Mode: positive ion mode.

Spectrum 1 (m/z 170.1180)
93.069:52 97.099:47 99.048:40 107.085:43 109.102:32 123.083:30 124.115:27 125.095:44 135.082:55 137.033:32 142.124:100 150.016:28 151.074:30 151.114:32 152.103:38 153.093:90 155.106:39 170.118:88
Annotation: The ion is C9H16NO2+. Much of the strong signal is not assigned to this ion. Observed at 159 s.

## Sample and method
Sample origin: Homo sapiens
Mass spectrometer: maXis (Bruker Daltonics maXis series)
Study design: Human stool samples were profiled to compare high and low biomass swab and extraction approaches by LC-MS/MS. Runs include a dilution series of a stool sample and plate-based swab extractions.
Preparation in this study: Stool swab extraction in 96-well plates; C18 reversed-phase LC-MS/MS, positive mode, maXis QTOF.
Sample: material: human stool
Project: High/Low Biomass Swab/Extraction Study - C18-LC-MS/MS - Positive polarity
